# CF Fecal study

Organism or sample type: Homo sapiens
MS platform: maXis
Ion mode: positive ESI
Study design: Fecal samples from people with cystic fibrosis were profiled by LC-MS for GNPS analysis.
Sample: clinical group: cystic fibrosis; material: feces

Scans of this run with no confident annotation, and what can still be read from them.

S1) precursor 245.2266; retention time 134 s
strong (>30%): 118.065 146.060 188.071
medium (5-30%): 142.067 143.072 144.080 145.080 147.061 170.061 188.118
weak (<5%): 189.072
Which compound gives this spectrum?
Formula: undetermined. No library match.

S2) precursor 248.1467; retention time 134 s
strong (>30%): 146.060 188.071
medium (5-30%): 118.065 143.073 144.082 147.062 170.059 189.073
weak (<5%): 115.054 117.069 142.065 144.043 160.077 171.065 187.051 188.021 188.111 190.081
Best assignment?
Low-mass fragments fit 144.082 C10H10N+, 118.065 C8H8N+. Formula: undetermined. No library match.

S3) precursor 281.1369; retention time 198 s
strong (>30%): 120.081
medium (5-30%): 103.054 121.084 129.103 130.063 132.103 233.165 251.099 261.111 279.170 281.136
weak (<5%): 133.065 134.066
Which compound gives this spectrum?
Low-mass fragments fit 120.081 C8H10N+, 103.054 C8H7+. Often a marker: 120.081 (phenylalanine immonium); isomers are possible. Formula: undetermined. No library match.

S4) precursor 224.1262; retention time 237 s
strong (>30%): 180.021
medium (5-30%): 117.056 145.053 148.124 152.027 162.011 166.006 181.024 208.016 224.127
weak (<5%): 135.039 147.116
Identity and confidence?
Tentative composition C10H19NNaO3+. Another ion of the same compound would help confirm this. Much of the strong signal is not assigned to this ion.

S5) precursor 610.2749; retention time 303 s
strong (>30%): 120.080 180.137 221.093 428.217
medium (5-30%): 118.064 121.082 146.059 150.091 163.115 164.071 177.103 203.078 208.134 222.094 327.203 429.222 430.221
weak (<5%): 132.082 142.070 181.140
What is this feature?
Low-mass fragments fit 120.080 C8H10N+, 118.064 C8H8N+. Often a marker: 120.080 (phenylalanine immonium); isomers are possible. Formula: undetermined. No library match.

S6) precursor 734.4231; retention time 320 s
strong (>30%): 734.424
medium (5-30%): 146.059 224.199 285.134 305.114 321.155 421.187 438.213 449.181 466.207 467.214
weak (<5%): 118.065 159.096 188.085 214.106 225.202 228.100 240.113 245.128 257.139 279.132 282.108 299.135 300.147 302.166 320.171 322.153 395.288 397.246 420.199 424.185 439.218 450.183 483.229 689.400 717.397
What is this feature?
Mass differences fit NH3 to 717.397, CH3NO to 689.400. Low-mass fragments fit 118.065 C8H8N+. Ranked ion formulas (unconfirmed): C38H60N3O11+ 0.23. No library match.

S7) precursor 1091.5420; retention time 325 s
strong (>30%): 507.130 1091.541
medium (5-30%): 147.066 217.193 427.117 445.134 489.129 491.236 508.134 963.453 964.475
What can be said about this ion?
Likely Soyasaponin bg, CC1=C(O)C(=O)CC(OC2CC(C)(C)CC3C4=CCC5C6(C)CCC(OC7OC(C(=O)O)C(O)C(O)C7OC7OC(CO)C(O)C(O)C7OC7OC(C)C(O)C(O)C7O)C(C)(CO)C6CCC5(C)C4(C)CCC23C)O1 or a close isomer (C54H84O21, [M+Na]+). Estimated probability 0.79.
Candidates for C54H84O21 [M+Na]+, with the chance of each: Soyasaponin bg, CC1=C(O)C(=O)CC(OC2CC(C)(C)CC3C4=CCC5C6(C)CCC(OC7OC(C(=O)O)C(O)C(O)C7OC7OC(CO)C(O)C(O)C7OC7OC(C)C(O)C(O)C7O)C(C)(CO)C6CCC5(C)C4(C)CCC23C)O1 (79%); other (21%)

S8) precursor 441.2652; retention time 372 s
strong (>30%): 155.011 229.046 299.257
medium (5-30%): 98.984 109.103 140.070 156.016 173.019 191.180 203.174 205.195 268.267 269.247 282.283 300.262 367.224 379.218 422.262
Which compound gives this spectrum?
Likely formula C20H41O8P ([M+H]+, ion C20H42O8P+). Class: Glycerophospholipids. Estimated probability 0.92.

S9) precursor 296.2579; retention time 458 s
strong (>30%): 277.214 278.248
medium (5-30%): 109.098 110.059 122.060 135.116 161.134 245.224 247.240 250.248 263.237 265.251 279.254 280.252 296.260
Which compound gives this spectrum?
Mass differences fit H2O to 278.248. Tentative composition C18H34NO2+. This spectrum alone may not be enough to confirm it. Estimated probability 0.78.

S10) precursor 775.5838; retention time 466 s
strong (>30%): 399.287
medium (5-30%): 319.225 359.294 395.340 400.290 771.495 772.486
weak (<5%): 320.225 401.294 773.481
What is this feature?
The ion is C48H80NaO6+. A better scan would help confirm this. Estimated probability 0.95.

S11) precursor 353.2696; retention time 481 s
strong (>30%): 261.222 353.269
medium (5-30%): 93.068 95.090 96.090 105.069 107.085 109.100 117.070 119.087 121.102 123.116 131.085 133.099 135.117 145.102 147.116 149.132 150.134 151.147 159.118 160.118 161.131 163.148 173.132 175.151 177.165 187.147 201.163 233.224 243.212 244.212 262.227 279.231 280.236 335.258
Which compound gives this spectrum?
Mass differences fit H2O to 335.258. Tentatively the lipid MG 18:3 (C21H36O4, [M+H]+). Estimated probability 0.51.

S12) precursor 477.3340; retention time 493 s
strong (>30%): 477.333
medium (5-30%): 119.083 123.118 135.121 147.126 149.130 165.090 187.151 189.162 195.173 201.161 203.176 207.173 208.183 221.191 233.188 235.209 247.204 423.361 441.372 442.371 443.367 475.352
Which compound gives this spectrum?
The ion is C30H46NaO3+. Another ion of the same compound would help confirm this.

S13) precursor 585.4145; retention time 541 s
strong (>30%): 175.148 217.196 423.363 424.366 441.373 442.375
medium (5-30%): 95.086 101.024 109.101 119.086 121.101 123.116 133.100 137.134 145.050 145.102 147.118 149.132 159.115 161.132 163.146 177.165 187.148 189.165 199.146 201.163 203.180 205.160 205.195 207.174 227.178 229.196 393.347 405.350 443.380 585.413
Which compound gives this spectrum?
Mass differences fit C6H10O5 to 423.363, C6H12O6 to 405.350. Tentative composition C36H57O6+. Estimated probability 0.86.

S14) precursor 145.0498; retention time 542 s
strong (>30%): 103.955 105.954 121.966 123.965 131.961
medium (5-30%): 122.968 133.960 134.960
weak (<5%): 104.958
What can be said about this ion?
Tentative composition C6H9O4+. Much of the strong signal is not assigned to this ion.

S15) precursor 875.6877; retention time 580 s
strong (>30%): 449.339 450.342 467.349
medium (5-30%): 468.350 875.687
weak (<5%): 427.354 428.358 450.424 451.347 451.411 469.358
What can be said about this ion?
Tentative composition C58H92NaO4+. Another ion of the same compound would help confirm this. Estimated probability 0.83.

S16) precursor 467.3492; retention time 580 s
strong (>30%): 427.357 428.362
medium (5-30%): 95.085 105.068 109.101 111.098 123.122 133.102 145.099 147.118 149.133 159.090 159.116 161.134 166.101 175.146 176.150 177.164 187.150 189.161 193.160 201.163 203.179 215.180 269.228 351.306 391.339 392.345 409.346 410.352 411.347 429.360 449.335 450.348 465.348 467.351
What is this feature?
Tentative composition C29H48NaO3+. Another ion of the same compound would help confirm this. Estimated probability 0.83.
